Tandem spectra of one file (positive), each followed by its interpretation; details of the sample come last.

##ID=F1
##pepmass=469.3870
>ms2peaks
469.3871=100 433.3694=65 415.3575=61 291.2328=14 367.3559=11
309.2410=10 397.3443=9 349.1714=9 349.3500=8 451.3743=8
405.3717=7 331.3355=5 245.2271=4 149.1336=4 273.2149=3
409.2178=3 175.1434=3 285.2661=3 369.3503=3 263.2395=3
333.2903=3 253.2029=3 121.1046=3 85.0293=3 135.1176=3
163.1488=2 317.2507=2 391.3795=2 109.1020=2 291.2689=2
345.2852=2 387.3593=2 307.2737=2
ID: Likely formula C28H52O5 ([M+H]+, ion C28H53O5+). Confidence 0.86. RT 89 s.
Fragment ions: 85.0293 C4H5O2+; 149.1336 C11H17+; 245.2271 C18H29+; 309.2410 C19H33O3+; 331.3355 C24H43+; 367.3559 C24H47O2+; 369.3503 C27H45+; 405.3717 C27H49O2+ (loss of CH2O2 + H2O); 415.3575 C28H47O2+ (loss of 3 H2O); 433.3694 C28H49O3+ (loss of 2 H2O); 469.3871 C28H53O5+ precursor

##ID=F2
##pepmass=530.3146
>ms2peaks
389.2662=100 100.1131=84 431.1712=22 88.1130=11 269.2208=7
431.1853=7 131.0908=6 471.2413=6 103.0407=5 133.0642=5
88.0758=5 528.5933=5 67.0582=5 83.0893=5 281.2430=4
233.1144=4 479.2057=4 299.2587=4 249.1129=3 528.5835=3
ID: Low-mass fragments fit 100.1131 C6H14N+, 88.1130 C5H14N+, 88.0758 C4H10NO+. RT 76 s.

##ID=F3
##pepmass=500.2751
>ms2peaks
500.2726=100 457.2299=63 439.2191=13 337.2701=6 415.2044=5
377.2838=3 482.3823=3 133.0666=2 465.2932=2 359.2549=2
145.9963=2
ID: Tentative composition C23H44NNaO7P+. This scan alone may not settle the call. RT 81 s.

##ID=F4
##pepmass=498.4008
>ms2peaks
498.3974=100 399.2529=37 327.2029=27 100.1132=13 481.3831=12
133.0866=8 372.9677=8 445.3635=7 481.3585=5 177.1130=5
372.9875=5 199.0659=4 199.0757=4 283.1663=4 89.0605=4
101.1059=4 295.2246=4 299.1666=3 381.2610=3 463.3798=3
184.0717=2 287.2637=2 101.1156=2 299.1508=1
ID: Composition C25H56NO8+; not identified further. This scan alone may not settle the call. RT 76 s.

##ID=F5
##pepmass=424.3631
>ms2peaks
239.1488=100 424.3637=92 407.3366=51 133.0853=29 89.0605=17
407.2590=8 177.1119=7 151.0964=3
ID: [M+NH4]+ of C22H46O6; probably Laureth-5, CCCCCCCCCCCCOCCOCCOCCOCCOCCO or a near isomer. Likely class: Organooxygen compounds. Confidence 0.78. RT 101 s.
Candidates for C22H46O6 [M+NH4]+, with the chance of each: 0.78 Laureth-5, CCCCCCCCCCCCOCCOCCOCCOCCOCCO; 0.04 CCCCCCCCCCC(C)OCCOCCOCCOCCOCCO; 0.18 something else
Fragment ions: 239.1488 C10H23O6+; 407.3366 C22H47O6+ (loss of NH3); 424.3637 C22H50NO6+ precursor

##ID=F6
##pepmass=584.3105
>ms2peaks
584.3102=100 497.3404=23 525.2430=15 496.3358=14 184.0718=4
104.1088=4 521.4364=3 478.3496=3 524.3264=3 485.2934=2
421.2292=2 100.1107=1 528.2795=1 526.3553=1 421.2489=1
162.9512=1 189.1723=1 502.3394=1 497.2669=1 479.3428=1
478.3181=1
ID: Composition C28H52KNO7P+; not identified further. Another ion of the same compound would help confirm this. RT 90 s.

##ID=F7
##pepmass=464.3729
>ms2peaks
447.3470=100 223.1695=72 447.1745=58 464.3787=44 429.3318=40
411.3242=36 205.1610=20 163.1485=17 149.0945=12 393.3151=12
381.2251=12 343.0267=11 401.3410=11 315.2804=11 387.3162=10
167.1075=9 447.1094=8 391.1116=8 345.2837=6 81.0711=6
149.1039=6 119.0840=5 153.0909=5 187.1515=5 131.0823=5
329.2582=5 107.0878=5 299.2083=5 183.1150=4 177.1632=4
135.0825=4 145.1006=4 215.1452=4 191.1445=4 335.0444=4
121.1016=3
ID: Tentative composition C28H50NO4+. This scan alone may not settle the call. Confidence 0.77. RT 91 s.
Fragment ions: 153.0909 C9H13O2+; 163.1485 C12H19+; 167.1075 C10H15O2+; 177.1632 C13H21+; 223.1695 C14H23O2+; 393.3151 C28H41O+ (loss of H9NO3); 401.3410 C27H45O2+ (loss of CH5NO2); 411.3242 C28H43O2+ (loss of 2 H2O + NH3); 447.3470 C28H47O4+ (loss of NH3); 464.3787 C28H50NO4+ precursor

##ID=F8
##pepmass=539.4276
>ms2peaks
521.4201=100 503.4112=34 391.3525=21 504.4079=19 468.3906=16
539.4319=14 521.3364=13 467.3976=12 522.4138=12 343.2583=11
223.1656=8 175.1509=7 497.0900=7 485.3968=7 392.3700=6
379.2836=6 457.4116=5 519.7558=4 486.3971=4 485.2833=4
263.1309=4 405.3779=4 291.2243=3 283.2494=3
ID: Tentative composition C32H59O6+. This scan alone may not settle the call. Confidence 0.75. RT 89 s.
Candidates for C32H58O6 [M+H]+, with the chance of each: 0.13 13,20-dioxodotriacontanedioic acid, O=C(O)CCCCCCCCCCCC(=O)CCCCCCC(=O)CCCCCCCCCCCC(=O)O; 0.87 something else
Fragment ions: 379.2836 C23H39O4+; 485.3968 C32H53O3+ (loss of 3 H2O); 503.4112 C32H55O4+ (loss of 2 H2O); 521.4201 C32H57O5+ (loss of H2O); 539.4319 C32H59O6+ precursor

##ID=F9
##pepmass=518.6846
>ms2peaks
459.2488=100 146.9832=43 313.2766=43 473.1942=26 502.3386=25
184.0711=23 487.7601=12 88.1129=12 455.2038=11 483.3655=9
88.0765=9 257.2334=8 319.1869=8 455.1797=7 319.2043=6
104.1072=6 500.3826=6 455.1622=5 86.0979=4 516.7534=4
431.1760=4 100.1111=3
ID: Low-mass fragments fit 104.1072 C5H14NO+, 88.1129 C5H14N+, 88.0765 C4H10NO+. RT 79 s.

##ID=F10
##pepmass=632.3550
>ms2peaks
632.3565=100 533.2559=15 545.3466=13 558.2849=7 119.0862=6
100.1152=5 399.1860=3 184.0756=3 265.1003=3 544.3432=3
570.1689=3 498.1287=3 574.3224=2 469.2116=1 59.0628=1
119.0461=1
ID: Tentative formulas, best first: C33H55NNaO7S+ (score 0.09, explains 78%). Low-mass fragments fit 119.0862 C9H11+. RT 78 s.

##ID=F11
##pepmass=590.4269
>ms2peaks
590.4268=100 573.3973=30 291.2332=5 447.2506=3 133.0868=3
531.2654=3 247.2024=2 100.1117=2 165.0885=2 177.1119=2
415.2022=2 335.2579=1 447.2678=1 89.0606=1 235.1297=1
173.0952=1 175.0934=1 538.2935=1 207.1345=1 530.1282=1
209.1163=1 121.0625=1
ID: [M+NH4]+ of C31H56O9; best candidate, uncertain: CCCCCCCCCc1ccc(OCCOCCOCCOCCOCCOCCOCCOCCO)cc1. This scan alone may not settle the call. Confidence 0.51. RT 81 s.
Candidates for C31H56O9 [M+NH4]+, with the chance of each: 0.51 CCCCCCCCCc1ccc(OCCOCCOCCOCCOCCOCCOCCOCCO)cc1; 0.49 something else
Fragment ions: 291.2332 C19H31O2+; 573.3973 C31H57O9+ (loss of NH3); 590.4268 C31H60NO9+ precursor

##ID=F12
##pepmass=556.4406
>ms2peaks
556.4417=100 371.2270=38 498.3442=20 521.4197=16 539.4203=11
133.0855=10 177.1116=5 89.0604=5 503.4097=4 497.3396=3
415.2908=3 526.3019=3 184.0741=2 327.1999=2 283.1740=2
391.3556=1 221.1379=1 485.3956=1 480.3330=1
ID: [M+NH4]+ of C28H58O9; a weak lead is Octaethylene glycol monododecyl ether, CCCCCCCCCCCCOCCOCCOCCOCCOCCOCCOCCOCCO or something close to it. Likely class: Organooxygen compounds. Confidence 0.60. RT 92 s.
Candidates for C28H58O9 [M+NH4]+, with the chance of each: 0.60 Octaethylene glycol monododecyl ether, CCCCCCCCCCCCOCCOCCOCCOCCOCCOCCOCCOCCO; 0.03 CCCCCCCCCCC(C)OCCOCCOCCOCCOCCOCCOCCOCCO (in silico); 0.37 something else
Fragment ions: 89.0604 C4H9O2+; 133.0855 C6H13O3+; 177.1116 C8H17O4+; 327.1999 C14H31O8+; 371.2270 C16H35O9+; 556.4417 C28H62NO9+ precursor

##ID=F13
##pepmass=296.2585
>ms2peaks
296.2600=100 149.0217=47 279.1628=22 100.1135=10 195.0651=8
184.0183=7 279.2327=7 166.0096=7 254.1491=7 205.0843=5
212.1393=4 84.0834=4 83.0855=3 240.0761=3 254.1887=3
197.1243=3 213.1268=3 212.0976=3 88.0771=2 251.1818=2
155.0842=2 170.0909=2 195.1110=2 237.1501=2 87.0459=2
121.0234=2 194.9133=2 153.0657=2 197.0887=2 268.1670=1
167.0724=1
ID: Tentative composition C18H34NO2+. This scan alone may not settle the call. RT 84 s.

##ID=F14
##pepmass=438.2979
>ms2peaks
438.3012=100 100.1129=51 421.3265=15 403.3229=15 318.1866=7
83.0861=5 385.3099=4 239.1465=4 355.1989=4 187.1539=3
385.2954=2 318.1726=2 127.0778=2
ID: Tentative composition C26H41NNaO3+. Another ion of the same compound would help confirm this. Confidence 0.89. RT 89 s.
Fragment ions: 83.0861 C6H11+; 100.1129 C6H14N+; 385.3099 C26H41O2+ (loss of NNaO); 438.3012 C26H41NNaO3+ precursor

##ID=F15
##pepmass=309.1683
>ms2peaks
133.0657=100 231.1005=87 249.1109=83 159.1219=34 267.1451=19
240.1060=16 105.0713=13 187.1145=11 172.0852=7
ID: Tentative composition C17H25O5+. This scan alone may not settle the call. Confidence 0.73. RT 76 s.
Fragment ions: 133.0657 C9H9O+; 231.1005 C14H15O3+ (loss of C3H10O2)

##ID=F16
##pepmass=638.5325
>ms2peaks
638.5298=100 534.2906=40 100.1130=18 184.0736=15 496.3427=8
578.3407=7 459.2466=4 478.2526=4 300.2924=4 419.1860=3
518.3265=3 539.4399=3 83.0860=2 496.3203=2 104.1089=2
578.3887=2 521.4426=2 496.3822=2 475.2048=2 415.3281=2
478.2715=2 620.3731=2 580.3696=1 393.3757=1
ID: Low-mass fragments fit 100.1130 C6H14N+, 83.0860 C6H11+. RT 90 s.

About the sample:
Species: Homo sapiens
Run details: clinical group: scleroderma, low risk of PAH; treatment: rest; method: reversed-phase LC-MS, positive mode, QTOF; material: plasma
Title: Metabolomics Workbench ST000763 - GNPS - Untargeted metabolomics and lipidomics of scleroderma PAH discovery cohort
